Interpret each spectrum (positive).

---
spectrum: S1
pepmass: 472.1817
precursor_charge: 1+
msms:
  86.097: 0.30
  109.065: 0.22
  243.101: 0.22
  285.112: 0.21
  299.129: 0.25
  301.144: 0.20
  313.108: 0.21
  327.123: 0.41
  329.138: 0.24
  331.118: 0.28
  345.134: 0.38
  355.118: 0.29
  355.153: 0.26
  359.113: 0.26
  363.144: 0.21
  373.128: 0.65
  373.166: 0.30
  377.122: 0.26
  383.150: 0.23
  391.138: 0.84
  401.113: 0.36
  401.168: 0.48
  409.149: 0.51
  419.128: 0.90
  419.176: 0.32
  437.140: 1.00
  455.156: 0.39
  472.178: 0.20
The ion is C21H30NO11+. Elutes at 253 s.

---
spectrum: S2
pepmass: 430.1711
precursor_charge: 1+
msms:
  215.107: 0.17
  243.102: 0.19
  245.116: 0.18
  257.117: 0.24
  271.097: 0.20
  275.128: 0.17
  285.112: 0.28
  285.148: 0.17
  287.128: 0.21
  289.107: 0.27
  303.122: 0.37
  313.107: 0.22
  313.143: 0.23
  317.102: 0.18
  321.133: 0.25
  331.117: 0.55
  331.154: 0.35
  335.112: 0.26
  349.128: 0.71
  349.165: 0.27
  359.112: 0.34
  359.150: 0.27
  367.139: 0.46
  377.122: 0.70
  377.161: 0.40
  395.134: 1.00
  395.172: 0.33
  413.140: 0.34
Likely formula C19H24O10 ([M+NH4]+, ion C19H28NO10+). Elutes at 258 s.

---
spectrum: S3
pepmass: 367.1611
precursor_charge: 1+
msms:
  162.103: 0.08  # C9H12N3+
  188.082: 0.27  # C10H10N3O+
  278.150: 0.08  # C14H20N3O3+
  322.140: 1.00  # C15H20N3O5+
  349.129: 0.04
  367.161: 0.54  # C16H23N4O6+ precursor
Best ion formula, uncertain: C16H23N4O6+. Elutes at 249 s.

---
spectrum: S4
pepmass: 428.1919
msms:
  120.081: 0.34
  255.102: 0.19
  257.117: 0.22
  259.098: 0.19
  269.117: 0.19
  273.112: 0.22
  283.097: 0.21  # C17H15O4+
  283.133: 0.24  # C18H19O3+
  287.128: 0.22  # C17H19O4+
  301.107: 0.37  # C17H17O5+
  301.143: 0.32  # C18H21O4+
  303.123: 0.19  # C17H19O5+
  311.128: 0.26  # C19H19O4+
  319.117: 0.31
  329.102: 0.40
  329.139: 0.53  # C19H21O5+
  347.112: 0.68
  347.149: 0.57  # C19H23O6+
  357.096: 0.20
  357.133: 0.40  # C20H21O6+
  365.123: 0.55
  365.161: 0.19  # C19H25O7+
  375.106: 0.55
  375.144: 0.75  # C20H23O7+
  393.117: 1.00
  393.156: 0.71  # C20H25O8+
  411.121: 0.54
  411.169: 0.23
The ion is C20H30NO9+. Elutes at 241 s.

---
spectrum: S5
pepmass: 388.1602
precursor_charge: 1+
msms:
  86.097: 0.48
  199.181: 0.20
  215.106: 0.18
  217.122: 0.21  # C14H17O2+
  219.101: 0.20  # C13H15O3+
  243.102: 0.20  # C15H15O3+
  245.118: 0.20  # C15H17O3+
  247.096: 0.19  # C14H15O4+
  261.113: 0.34  # C15H17O4+
  263.128: 0.15  # C15H19O4+
  265.108: 0.17  # C14H17O5+
  271.097: 0.16  # C16H15O4+
  279.124: 0.22  # C15H19O5+
  289.109: 0.46
  289.145: 0.19
  293.104: 0.18  # C15H17O6+
  307.119: 0.61  # C16H19O6+
  311.114: 0.16  # C15H19O7+
  317.103: 0.26  # C17H17O6+
  317.140: 0.19
  325.127: 0.49
  326.021: 0.42
  335.114: 0.68  # C17H19O7+
  335.150: 0.31
  353.125: 0.79  # C17H21O8+
  353.161: 0.28
  371.043: 1.00
  371.132: 0.33
The ion is C17H26NO9+. Likely class: Prenol lipids. Elutes at 239 s.

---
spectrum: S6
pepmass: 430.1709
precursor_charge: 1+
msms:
  86.097: 0.26
  241.123: 0.17  # C16H17O2+
  243.102: 0.21
  257.117: 0.21  # C16H17O3+
  259.132: 0.15
  261.113: 0.19  # C15H17O4+
  275.128: 0.16  # C16H19O4+
  285.112: 0.28  # C17H17O4+
  287.128: 0.20  # C17H19O4+
  289.108: 0.26  # C16H17O5+
  303.123: 0.42  # C17H19O5+
  307.118: 0.15  # C16H19O6+
  313.107: 0.27  # C18H17O5+
  313.144: 0.17
  317.102: 0.17  # C17H17O6+
  321.134: 0.23  # C17H21O6+
  331.118: 0.63  # C18H19O6+
  331.154: 0.27
  335.113: 0.25  # C17H19O7+
  349.129: 0.77  # C18H21O7+
  359.112: 0.41
  359.151: 0.21
  367.139: 0.44  # C18H23O8+
  377.123: 0.78  # C19H21O8+
  377.161: 0.30
  395.132: 1.00
  395.170: 0.16
  413.143: 0.36
The ion is C19H28NO10+. Elutes at 240 s.

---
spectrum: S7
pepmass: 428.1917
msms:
  215.107: 0.22  # C14H15O2+
  231.102: 0.23  # C14H15O3+
  241.122: 0.22
  245.118: 0.22  # C15H17O3+
  257.117: 0.27
  259.096: 0.23
  269.118: 0.24  # C17H17O3+
  273.113: 0.28
  283.133: 0.31  # C18H19O3+
  287.128: 0.23  # C17H19O4+
  301.108: 0.35  # C17H17O5+
  301.144: 0.35  # C18H21O4+
  311.128: 0.27  # C19H19O4+
  319.118: 0.35  # C17H19O6+
  329.102: 0.44
  329.139: 0.60  # C19H21O5+
  333.134: 0.22  # C18H21O6+
  347.112: 0.74  # C18H19O7+
  347.150: 0.64  # C19H23O6+
  357.134: 0.44  # C20H21O6+
  365.123: 0.54
  365.161: 0.30  # C19H25O7+
  375.107: 0.56
  375.145: 0.72  # C20H23O7+
  393.117: 1.00
  393.156: 0.91  # C20H25O8+
  411.128: 0.46
  411.177: 0.35
Likely formula C20H26O9 ([M+NH4]+, ion C20H30NO9+). Elutes at 247 s.

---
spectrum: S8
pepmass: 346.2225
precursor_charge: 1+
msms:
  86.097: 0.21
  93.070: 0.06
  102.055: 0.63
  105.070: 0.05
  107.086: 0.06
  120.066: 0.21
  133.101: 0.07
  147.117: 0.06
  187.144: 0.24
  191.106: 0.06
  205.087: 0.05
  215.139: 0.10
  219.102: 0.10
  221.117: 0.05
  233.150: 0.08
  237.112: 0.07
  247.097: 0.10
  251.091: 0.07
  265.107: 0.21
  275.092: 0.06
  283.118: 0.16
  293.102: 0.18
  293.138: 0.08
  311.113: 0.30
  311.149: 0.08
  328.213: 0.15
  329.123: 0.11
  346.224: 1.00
The ion is C17H32NO6+. This scan alone may not settle the call. Elutes at 247 s.

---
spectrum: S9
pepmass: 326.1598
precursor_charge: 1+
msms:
  80.050: 0.10  # C5H6N+
  95.086: 0.41  # C7H11+
  119.086: 0.15  # C9H11+
  133.101: 0.16
  147.080: 0.10  # C10H11O+
  157.101: 0.11
  161.096: 0.25  # C11H13O+
  165.091: 0.10  # C10H13O2+
  175.112: 0.37  # C12H15O+
  189.091: 0.10  # C12H13O2+
  191.107: 0.13  # C12H15O2+
  193.122: 0.18  # C12H17O2+
  202.122: 0.20  # C13H16NO+
  203.107: 0.36  # C13H15O2+
  220.133: 0.12  # C13H18NO2+
  230.117: 0.13  # C14H16NO2+
  245.117: 0.16  # C15H17O3+
  248.128: 0.27  # C14H18NO3+
  263.127: 0.14
  266.138: 0.17
  273.111: 0.13
  280.154: 0.53
  291.122: 0.26
  294.133: 0.14
  308.113: 0.22
  308.149: 0.23  # C16H22NO5+
  309.133: 0.31  # C16H21O6+
  326.159: 1.00  # C16H24NO6+ precursor
Likely formula C16H23NO6 ([M+H]+, ion C16H24NO6+). Likely class: Carboxylic acids and derivatives. Elutes at 257 s.

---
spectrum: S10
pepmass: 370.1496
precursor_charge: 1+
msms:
  111.044: 0.16  # C6H7O2+
  120.081: 0.15
  143.070: 0.23  # C7H11O3+
  173.096: 0.14  # C12H13O+
  201.091: 0.15  # C13H13O2+
  215.106: 0.17  # C14H15O2+
  217.122: 0.16  # C14H17O2+
  229.086: 0.16  # C14H13O3+
  229.122: 0.15
  243.102: 0.26  # C15H15O3+
  245.117: 0.23  # C15H17O3+
  247.097: 0.14  # C14H15O4+
  261.113: 0.28  # C15H17O4+
  271.097: 0.25  # C16H15O4+
  271.133: 0.21
  289.107: 0.50  # C16H17O5+
  289.144: 0.28
  299.128: 0.18
  307.118: 0.52  # C16H19O6+
  307.154: 0.16
  317.102: 0.46
  317.139: 0.42
  335.112: 1.00
  335.150: 0.58
  352.139: 0.19  # C17H22NO7+
  353.123: 0.75  # C17H21O8+
  353.161: 0.31
  370.150: 0.23  # C17H24NO8+ precursor
Likely formula C17H20O8 ([M+NH4]+, ion C17H24NO8+). Elutes at 241 s.

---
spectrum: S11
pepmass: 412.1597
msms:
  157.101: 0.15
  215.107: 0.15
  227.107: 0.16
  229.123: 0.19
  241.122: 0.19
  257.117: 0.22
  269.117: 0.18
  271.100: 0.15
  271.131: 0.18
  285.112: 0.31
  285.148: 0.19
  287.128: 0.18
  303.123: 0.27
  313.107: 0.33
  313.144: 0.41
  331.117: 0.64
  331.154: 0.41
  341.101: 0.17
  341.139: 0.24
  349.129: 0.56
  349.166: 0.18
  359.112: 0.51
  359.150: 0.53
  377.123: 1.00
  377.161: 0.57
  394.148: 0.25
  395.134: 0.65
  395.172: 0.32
Likely formula C19H22O9 ([M+NH4]+, ion C19H26NO9+). Elutes at 255 s.

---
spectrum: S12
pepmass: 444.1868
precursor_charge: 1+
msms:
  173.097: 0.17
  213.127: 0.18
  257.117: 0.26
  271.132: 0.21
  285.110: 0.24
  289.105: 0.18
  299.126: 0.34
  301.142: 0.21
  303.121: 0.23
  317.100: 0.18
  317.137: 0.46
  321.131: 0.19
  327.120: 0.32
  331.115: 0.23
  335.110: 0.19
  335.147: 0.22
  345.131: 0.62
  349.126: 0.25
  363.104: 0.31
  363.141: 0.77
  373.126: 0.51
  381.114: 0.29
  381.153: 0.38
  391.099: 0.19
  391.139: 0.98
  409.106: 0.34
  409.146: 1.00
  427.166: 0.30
The ion is C20H30NO10+. This scan alone may not settle the call. Elutes at 256 s.

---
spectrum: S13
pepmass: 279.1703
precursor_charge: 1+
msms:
  86.097: 1.00  # C5H12N+
  120.081: 0.78  # C8H10N+
  153.128: 0.04  # C10H17O+
  166.086: 0.15  # C9H12NO2+
  279.170: 0.19  # C15H23N2O3+ precursor
[M+H]+ of C15H22N2O3; a weak lead is H-Leu-Phe-OH, CC(C)CC(N)C(=O)NC(Cc1ccccc1)C(=O)O or something close to it. Likely class: Carboxylic acids and derivatives. Elutes at 249 s.
Candidates for C15H22N2O3 [M+H]+, with the chance of each: 26% H-Leu-Phe-OH, CC(C)CC(N)C(=O)NC(Cc1ccccc1)C(=O)O; 7% H-Ile-Phe, CCC(C)C(N)C(=O)NC(Cc1ccccc1)C(=O)O; 67% something else

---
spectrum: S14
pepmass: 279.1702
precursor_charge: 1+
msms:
  86.097: 1.00  # C5H12N+
  120.081: 0.85  # C8H10N+
  166.086: 0.16  # C9H12NO2+
  261.119: 0.05
  279.170: 0.21  # C15H23N2O3+ precursor
[M+H]+ of C15H22N2O3; a weak lead is H-Leu-Phe-OH, CC(C)CC(N)C(=O)NC(Cc1ccccc1)C(=O)O or something close to it. Likely class: Carboxylic acids and derivatives. Elutes at 255 s.
Candidates for C15H22N2O3 [M+H]+, with the chance of each: 26% H-Leu-Phe-OH, CC(C)CC(N)C(=O)NC(Cc1ccccc1)C(=O)O; 7% H-Ile-Phe, CCC(C)C(N)C(=O)NC(Cc1ccccc1)C(=O)O; 67% something else

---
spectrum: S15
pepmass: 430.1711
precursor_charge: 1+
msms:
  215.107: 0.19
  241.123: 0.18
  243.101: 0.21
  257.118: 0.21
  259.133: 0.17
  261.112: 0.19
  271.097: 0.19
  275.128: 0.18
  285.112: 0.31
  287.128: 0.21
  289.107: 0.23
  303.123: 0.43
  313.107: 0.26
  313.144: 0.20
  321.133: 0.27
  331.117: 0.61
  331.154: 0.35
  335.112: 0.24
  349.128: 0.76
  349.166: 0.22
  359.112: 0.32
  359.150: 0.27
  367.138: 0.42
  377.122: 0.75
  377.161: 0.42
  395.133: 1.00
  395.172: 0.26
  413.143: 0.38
Likely formula C19H24O10 ([M+NH4]+, ion C19H28NO10+). Elutes at 252 s.

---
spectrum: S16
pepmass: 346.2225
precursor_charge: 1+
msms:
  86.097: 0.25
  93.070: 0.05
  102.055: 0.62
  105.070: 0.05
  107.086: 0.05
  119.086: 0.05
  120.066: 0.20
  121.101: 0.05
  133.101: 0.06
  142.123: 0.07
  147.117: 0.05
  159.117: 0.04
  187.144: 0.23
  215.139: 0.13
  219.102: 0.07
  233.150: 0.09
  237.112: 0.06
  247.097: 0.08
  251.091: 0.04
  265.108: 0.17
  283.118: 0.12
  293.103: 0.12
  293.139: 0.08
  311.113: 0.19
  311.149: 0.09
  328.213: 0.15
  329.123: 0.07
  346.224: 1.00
The ion is C17H32NO6+. This scan alone may not settle the call. Elutes at 252 s.

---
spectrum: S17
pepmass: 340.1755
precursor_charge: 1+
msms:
  88.040: 0.27  # C3H6NO2+
  95.086: 0.26  # C7H11+
  119.086: 0.10  # C9H11+
  145.101: 0.11
  173.097: 0.10  # C12H13O+
  175.112: 0.10  # C12H15O+
  177.091: 0.10  # C11H13O2+
  187.112: 0.10  # C13H15O+
  231.102: 0.10  # C14H15O3+
  234.113: 0.10  # C13H16NO3+
  259.097: 0.15  # C15H15O4+
  259.134: 0.16  # C16H19O3+
  276.126: 0.11
  277.108: 0.17  # C15H17O5+
  277.144: 0.12  # C16H21O4+
  280.155: 0.13  # C15H22NO4+
  287.128: 0.16  # C17H19O4+
  294.136: 0.11
  294.169: 0.56
  304.189: 0.13
  305.102: 0.25
  305.139: 0.33  # C17H21O5+
  322.130: 0.25
  322.166: 0.14  # C17H24NO5+
  322.203: 0.11
  323.113: 0.25
  323.150: 0.34  # C17H23O6+
  340.176: 1.00  # C17H26NO6+ precursor
The ion is C17H26NO6+. Elutes at 269 s.

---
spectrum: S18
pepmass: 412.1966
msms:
  215.107: 0.20  # C14H15O2+
  241.122: 0.24
  243.102: 0.20
  257.117: 0.21
  269.119: 0.18
  271.100: 0.17
  271.131: 0.18
  285.112: 0.38  # C17H17O4+
  285.148: 0.21  # C18H21O3+
  287.128: 0.22  # C17H19O4+
  295.133: 0.17  # C19H19O3+
  303.123: 0.28  # C17H19O5+
  313.107: 0.40  # C18H17O5+
  313.144: 0.42  # C19H21O4+
  331.118: 0.71  # C18H19O6+
  331.155: 0.44  # C19H23O5+
  341.102: 0.19
  341.139: 0.29  # C20H21O5+
  349.129: 0.55  # C18H21O7+
  349.166: 0.20  # C19H25O6+
  359.112: 0.54
  359.150: 0.54  # C20H23O6+
  377.123: 1.00
  377.161: 0.72  # C20H25O7+
  394.148: 0.24
  395.134: 0.76
  395.173: 0.35
  412.200: 0.22  # C20H30NO8+ precursor
Likely formula C20H26O8 ([M+NH4]+, ion C20H30NO8+). Elutes at 255 s.

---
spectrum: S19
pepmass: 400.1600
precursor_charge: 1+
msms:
  213.091: 0.15  # C14H13O2+
  215.107: 0.16  # C14H15O2+
  227.107: 0.21  # C15H15O2+
  229.122: 0.16  # C15H17O2+
  231.102: 0.19  # C14H15O3+
  245.117: 0.18
  255.102: 0.17  # C16H15O3+
  257.117: 0.23  # C16H17O3+
  259.097: 0.24  # C15H15O4+
  273.112: 0.31  # C16H17O4+
  275.128: 0.16  # C16H19O4+
  277.107: 0.17  # C15H17O5+
  283.133: 0.16
  291.123: 0.27  # C16H19O5+
  301.107: 0.46  # C17H17O5+
  301.144: 0.29
  305.102: 0.15  # C16H17O6+
  319.118: 0.65  # C17H19O6+
  319.154: 0.23
  323.113: 0.16  # C16H19O7+
  329.102: 0.23
  329.139: 0.23
  337.128: 0.52  # C17H21O7+
  347.112: 0.63  # C18H19O7+
  347.150: 0.38
  365.123: 1.00
  365.161: 0.35
  383.131: 0.65
Likely formula C18H22O9 ([M+NH4]+, ion C18H26NO9+). Elutes at 243 s.

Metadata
Source given for the study: environmental samples
Acquired on: Q Exactive
Preparation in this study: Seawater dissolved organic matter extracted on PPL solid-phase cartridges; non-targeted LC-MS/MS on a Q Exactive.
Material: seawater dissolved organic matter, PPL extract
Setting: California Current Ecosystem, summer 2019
Extract: PPL solid-phase extraction
Dataset: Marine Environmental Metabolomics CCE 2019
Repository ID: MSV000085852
